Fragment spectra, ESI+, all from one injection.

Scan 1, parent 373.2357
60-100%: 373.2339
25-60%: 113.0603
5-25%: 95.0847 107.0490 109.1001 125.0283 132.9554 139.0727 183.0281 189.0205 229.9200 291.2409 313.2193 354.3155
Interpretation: Best ion formula, uncertain: C21H34NaO4+. It comes off at 9.1 min.

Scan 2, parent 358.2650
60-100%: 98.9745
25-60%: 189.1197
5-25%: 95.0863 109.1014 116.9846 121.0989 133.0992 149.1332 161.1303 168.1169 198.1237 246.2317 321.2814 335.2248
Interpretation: Small ions: 149.1332 C11H17+, 109.1014 C8H13+, 95.0863 C7H11+. Formula: undetermined. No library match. It comes off at 9.5 min.

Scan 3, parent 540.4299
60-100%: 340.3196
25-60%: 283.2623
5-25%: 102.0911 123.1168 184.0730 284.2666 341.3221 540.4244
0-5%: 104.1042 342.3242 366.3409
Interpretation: C31H58NO6+; most likely C31H57NO6 as [M+H]+. No structure assigned. Estimated probability 0.79. It comes off at 9.3 min.
Fragment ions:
- 102.0911 C5H12NO+
- 123.1168 C9H15+
- 184.0730 C9H12O4+•
- 283.2623 C18H35O2+
- 340.3196 C21H42NO2+
- 540.4244 C31H58NO6+ precursor
Possible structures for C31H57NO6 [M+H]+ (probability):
- CCCCCCCCCCCCCCCC(=O)OCCN1C(C)(C)CC(OC(=O)CCC(=O)O)CC1(C)C (in silico), p=23%
- none of these, p=77%

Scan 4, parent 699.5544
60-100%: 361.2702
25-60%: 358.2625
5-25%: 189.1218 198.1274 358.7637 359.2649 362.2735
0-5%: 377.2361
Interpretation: Best ion formula, uncertain: C42H76NaO6+. Estimated probability 0.58. It comes off at 9.5 min.
Fragment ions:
- 361.2702 C21H38NaO3+

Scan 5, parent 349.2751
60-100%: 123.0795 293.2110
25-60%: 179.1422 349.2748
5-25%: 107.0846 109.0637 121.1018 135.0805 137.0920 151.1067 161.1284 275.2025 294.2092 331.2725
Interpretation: C22H37O3+; most likely C22H36O3 as [M+H]+. No structure assigned. Estimated probability 0.78. It comes off at 8.8 min.
Fragment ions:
- 107.0846 C8H11+
- 109.0637 C7H9O+
- 121.1018 C9H13+
- 123.0795 C8H11O+
- 135.0805 C9H11O+
- 179.1422 C12H19O+
- 275.2025 C18H27O2+ loss of C4H10O
- 293.2110 C18H29O3+ loss of C4H8
- 349.2748 C22H37O3+ precursor
Possible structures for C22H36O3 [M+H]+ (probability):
- CCCC=Cc1oc(CCCCCCCCCCC(=O)O)c(C)c1C, p=41%
- none of these, p=59%

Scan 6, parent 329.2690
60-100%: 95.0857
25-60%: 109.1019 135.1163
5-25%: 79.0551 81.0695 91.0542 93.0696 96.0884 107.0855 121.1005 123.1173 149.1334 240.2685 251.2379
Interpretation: [M+H]+ of C19H36O4; a weak lead is 1,2-dihydroxyheptadec-16-en-4-yl acetate, C=CCCCCCCCCCCCC(CC(O)CO)OC(C)=O or something close to it. Estimated probability 0.70. It comes off at 8.6 min.
Fragment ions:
- 79.0551 C6H7+
- 81.0695 C6H9+
- 91.0542 C7H7+
- 93.0696 C7H9+
- 95.0857 C7H11+
- 107.0855 C8H11+
- 109.1019 C8H13+
- 121.1005 C9H13+
- 123.1173 C9H15+
- 135.1163 C10H15+
- 149.1334 C11H17+
- 251.2379 C17H31O+ loss of C2H6O3
Possible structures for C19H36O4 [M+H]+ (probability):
- Avocadene 1-acetate, C=CCCCCCCCCCCCC(O)CC(O)COC(C)=O, p=30%
- 1,5-dihydroxyheptadec-16-en-3-yl acetate, C=CCCCCCCCCCCC(O)CC(CCO)OC(C)=O, p=11%
- 1,2-dihydroxyheptadec-16-en-4-yl acetate, C=CCCCCCCCCCCCC(CC(O)CO)OC(C)=O, p=7%
- [(3R,5R)-1,3-dihydroxyheptadec-16-en-5-yl] acetate, C=CCCCCCCCCCCC(CC(O)CCO)OC(C)=O, p=7%
- 3,5-dihydroxyheptadec-16-enyl acetate, C=CCCCCCCCCCCC(O)CC(O)CCOC(C)=O, p=4%
- none of these, p=41%

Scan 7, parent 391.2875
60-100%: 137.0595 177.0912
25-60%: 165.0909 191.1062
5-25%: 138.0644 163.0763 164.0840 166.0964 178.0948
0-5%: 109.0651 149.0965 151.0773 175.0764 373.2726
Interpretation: C24H39O4+; most likely C24H38O4 as [M+H]+. No structure assigned. Estimated probability 0.78. It comes off at 8.9 min.
Fragment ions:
- 109.0651 C7H9O+
- 137.0595 C8H9O2+
- 149.0965 C10H13O+
- 163.0763 C10H11O2+
- 165.0909 C10H13O2+
- 177.0912 C11H13O2+
- 191.1062 C12H15O2+
- 373.2726 C24H37O3+ loss of H2O
Possible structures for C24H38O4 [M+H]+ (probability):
- Cc1cc(O)cc2c1OC(C)(CCCC(C)CCCC(C)CCC(=O)O)CC2 (in silico), p=10%
- none of these, p=90%

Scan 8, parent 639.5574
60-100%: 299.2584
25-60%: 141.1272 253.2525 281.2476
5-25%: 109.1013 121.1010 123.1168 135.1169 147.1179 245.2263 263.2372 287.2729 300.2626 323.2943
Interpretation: Ranked ion formulas (unconfirmed): C39H75O6+, score 0.65. Top candidate: [M+H]+ of C39H74O6. Under C39H75O6+: fragment formulas: 323.2943 C21H39O2+, 299.2584 C18H35O3+, 287.2729 C21H35+, 281.2476 C18H33O2+, 263.2372 C18H31O+, 253.2525 C17H33O+, 245.2263 C18H29+, 147.1179 C11H15+, 141.1272 C9H17O+, 135.1169 C10H15+, 123.1168 C9H15+, 121.1010 C9H13+, 109.1013 C8H13+. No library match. It comes off at 9.1 min.

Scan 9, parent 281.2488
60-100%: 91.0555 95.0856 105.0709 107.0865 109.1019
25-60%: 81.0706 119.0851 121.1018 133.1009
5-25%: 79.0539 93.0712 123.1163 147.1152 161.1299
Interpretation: Tentatively the lipid FA 18:2 (C18H32O2, [M+H]+). Estimated probability 0.57. It comes off at 9.0 min.
Fragment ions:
- 79.0539 C6H7+
- 81.0706 C6H9+
- 95.0856 C7H11+
- 105.0709 C8H9+
- 107.0865 C8H11+
- 109.1019 C8H13+
- 119.0851 C9H11+
- 121.1018 C9H13+
- 123.1163 C9H15+
- 133.1009 C10H13+

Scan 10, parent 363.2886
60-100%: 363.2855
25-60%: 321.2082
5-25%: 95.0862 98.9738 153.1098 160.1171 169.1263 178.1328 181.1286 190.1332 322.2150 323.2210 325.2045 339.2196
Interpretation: Ion formula C21H40NaO3+; adduct and structure open. This ion alone may not settle the call. It comes off at 9.1 min.

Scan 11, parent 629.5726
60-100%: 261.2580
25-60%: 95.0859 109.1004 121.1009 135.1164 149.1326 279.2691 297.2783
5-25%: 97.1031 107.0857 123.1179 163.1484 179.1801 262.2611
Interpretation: Ranked ion formulas (unconfirmed): C38H77O6+, score 0.76. Top candidate: [M+H]+ of C38H76O6. Under C38H77O6+: peaks explained: 297.2783 C19H37O2+, 279.2691 C19H35O+, 261.2580 C19H33+, 179.1801 C13H23+, 163.1484 C12H19+, 149.1326 C11H17+, 135.1164 C10H15+, 123.1179 C9H15+, 121.1009 C9H13+, 109.1004 C8H13+, 107.0857 C8H11+, 95.0859 C7H11+. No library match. It comes off at 8.7 min.

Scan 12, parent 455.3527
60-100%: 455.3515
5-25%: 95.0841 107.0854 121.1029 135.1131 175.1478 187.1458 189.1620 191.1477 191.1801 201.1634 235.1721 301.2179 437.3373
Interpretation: Ion formula C30H47O3+; adduct and structure open. It comes off at 9.2 min.

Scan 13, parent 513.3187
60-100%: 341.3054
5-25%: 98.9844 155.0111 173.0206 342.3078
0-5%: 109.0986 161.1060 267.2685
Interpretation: Probably LPG 18:0, C24H49O9P, as [M+H]+. Estimated probability 0.72. It comes off at 8.7 min.
Fragment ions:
- 98.9844 H4O4P+
- 155.0111 C3H8O5P+
- 173.0206 C3H10O6P+
- 341.3054 C21H41O3+

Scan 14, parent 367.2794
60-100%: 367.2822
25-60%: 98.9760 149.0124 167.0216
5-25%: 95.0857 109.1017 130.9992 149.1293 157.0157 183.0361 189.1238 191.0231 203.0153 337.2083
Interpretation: Small ions: 109.1017 C8H13+, 95.0857 C7H11+. Formula: undetermined. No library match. It comes off at 9.5 min.

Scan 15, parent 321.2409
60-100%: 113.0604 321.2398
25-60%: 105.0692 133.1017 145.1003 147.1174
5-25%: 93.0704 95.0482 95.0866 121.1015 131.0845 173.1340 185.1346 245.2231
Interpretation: Ion formula C20H33O3+; adduct and structure open. A better scan would help confirm this. Estimated probability 0.93. It comes off at 9.0 min.
Fragment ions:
- 93.0704 C7H9+
- 95.0482 C6H7O+
- 95.0866 C7H11+
- 105.0692 C8H9+
- 113.0604 C6H9O2+
- 121.1015 C9H13+
- 131.0845 C10H11+
- 133.1017 C10H13+
- 145.1003 C11H13+
- 147.1174 C11H15+
- 321.2398 C20H33O3+ precursor

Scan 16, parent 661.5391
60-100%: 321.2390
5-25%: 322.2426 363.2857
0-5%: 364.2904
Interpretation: Ranked ion formulas (unconfirmed): C36H73N2O8+, score 0.21. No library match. It comes off at 9.1 min.

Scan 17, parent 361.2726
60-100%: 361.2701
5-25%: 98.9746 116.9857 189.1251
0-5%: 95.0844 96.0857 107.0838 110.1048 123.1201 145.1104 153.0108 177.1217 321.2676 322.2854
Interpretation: Ion formula C21H38NaO3+; adduct and structure open. This ion alone may not settle the call. It comes off at 9.5 min.

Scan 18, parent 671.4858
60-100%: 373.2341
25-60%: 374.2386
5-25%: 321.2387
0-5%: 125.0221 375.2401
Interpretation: Ranked ion formulas (unconfirmed): C36H67N2O9+, score 0.12. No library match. It comes off at 9.2 min.

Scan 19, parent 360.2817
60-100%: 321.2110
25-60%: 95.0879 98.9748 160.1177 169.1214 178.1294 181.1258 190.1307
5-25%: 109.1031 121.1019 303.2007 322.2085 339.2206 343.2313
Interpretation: Small ions: 121.1019 C9H13+. Formula: undetermined. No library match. It comes off at 9.1 min.

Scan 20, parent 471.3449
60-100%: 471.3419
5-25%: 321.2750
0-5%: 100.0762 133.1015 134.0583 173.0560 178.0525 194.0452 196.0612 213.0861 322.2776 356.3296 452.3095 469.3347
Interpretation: Best ion formula, uncertain: C28H48NaO4+. A better scan would help confirm this. Estimated probability 0.72. It comes off at 9.4 min.
Fragment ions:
- 133.1015 C10H13+
- 173.0560 C9H10NaO2+
- 321.2750 C19H38NaO2+
- 471.3419 C28H48NaO4+ precursor

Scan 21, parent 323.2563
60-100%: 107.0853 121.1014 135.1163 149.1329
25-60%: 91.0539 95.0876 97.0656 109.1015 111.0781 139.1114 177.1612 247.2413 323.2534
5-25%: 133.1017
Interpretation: Best ion formula, uncertain: C18H36NaO3+. Estimated probability 0.75. It comes off at 8.6 min.
Fragment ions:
- 91.0539 C7H7+
- 97.0656 C6H9O+
- 107.0853 C8H11+
- 109.1015 C8H13+
- 111.0781 C5H12NaO+
- 121.1014 C9H13+
- 133.1017 C10H13+
- 135.1163 C10H15+
- 139.1114 C9H15O+
- 149.1329 C11H17+
- 323.2534 C18H36NaO3+ precursor
Possible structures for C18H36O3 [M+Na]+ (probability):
- 18-hydroxyoctadecanoic acid, O=C(O)CCCCCCCCCCCCCCCCCO, p=24%
- 10(S)-Hydroxyoctadecanoic acid, CCCCCCCCC(O)CCCCCCCCC(=O)O, p=11%
- 9-hydroxy-octadecanoate, CCCCCCCCCC(O)CCCCCCCC(=O)O, p=4%
- 11-Hydroxystearic acid, CCCCCCCC(O)CCCCCCCCCC(=O)O, p=4%
- none of these, p=57%

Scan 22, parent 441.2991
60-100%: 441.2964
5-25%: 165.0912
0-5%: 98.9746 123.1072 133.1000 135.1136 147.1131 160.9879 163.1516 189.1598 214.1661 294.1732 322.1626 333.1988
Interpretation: Best ion formula, uncertain: C26H42NaO4+. A better scan would help confirm this. It comes off at 9.4 min.

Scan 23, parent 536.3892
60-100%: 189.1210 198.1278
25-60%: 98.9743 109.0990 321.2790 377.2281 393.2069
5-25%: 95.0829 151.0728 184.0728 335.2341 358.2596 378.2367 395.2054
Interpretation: Formula: undetermined. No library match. It comes off at 9.5 min.

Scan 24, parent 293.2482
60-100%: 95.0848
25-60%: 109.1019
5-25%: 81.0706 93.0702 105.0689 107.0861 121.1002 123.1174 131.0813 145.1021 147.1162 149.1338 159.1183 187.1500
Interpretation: C19H33O2+; most likely C19H32O2 as [M+H]+. No structure assigned. Estimated probability 0.89. It comes off at 9.3 min.
Fragment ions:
- 81.0706 C6H9+
- 93.0702 C7H9+
- 95.0848 C7H11+
- 105.0689 C8H9+
- 107.0861 C8H11+
- 109.1019 C8H13+
- 121.1002 C9H13+
- 123.1174 C9H15+
- 145.1021 C11H13+
- 147.1162 C11H15+

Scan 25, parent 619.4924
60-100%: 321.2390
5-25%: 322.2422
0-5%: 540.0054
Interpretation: Best ion formula, uncertain: C36H68NaO6+. Estimated probability 0.82. It comes off at 9.0 min.
Fragment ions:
- 321.2390 C18H34NaO3+

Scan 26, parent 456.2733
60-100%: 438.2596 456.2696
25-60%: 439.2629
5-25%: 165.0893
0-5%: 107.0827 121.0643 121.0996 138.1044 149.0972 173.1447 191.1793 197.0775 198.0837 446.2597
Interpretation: Best ion formula, uncertain: C25H39NNaO5+. A better scan would help confirm this. Estimated probability 0.72. It comes off at 9.0 min.
Fragment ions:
- 149.0972 C10H13O+
- 165.0893 C8H14NaO2+
- 438.2596 C25H37NNaO4+ loss of H2O
- 456.2696 C25H39NNaO5+ precursor

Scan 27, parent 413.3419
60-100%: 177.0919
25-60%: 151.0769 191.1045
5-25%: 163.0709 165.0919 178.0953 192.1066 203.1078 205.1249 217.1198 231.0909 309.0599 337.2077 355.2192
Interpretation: Best ion formula, uncertain: C28H45O2+. A better scan would help confirm this. Estimated probability 0.75. It comes off at 9.2 min.
Fragment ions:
- 165.0919 C10H13O2+
- 177.0919 C11H13O2+
- 203.1078 C13H15O2+
Possible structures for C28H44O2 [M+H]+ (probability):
- CC(C)=CCCC(C)CCCC(C)=CCCC1(C)CCc2cc(O)c(C)c(C)c2O1, p=14%
- CC(=CCCC1(C)CCc2c(C)c(O)cc(C)c2O1)CCC=C(C)CCCC(C)C, p=8%
- none of these, p=78%

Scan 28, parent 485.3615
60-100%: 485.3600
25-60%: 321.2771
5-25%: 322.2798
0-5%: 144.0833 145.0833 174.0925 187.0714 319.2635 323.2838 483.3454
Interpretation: C29H50NaO4+; most likely C29H50O4 as [M+Na]+. No structure assigned. Likely class: Prenol lipids. This ion alone may not settle the call. Estimated probability 0.89. It comes off at 8.9 min.

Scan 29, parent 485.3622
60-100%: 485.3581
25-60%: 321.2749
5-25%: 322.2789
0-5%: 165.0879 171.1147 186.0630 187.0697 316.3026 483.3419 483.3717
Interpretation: Best ion formula, uncertain: C29H50NaO4+. This ion alone may not settle the call. Estimated probability 0.65. It comes off at 9.3 min.
Fragment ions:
- 321.2749 C19H38NaO2+
- 485.3581 C29H50NaO4+ precursor

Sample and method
Organism: Homo sapiens and Solanum lycopersicum mixture
MS platform: maXis
Material: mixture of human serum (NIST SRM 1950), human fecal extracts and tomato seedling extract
Serum percent: 25
Extract: 70/30 methanol/water, SPE Oasis HLB
Data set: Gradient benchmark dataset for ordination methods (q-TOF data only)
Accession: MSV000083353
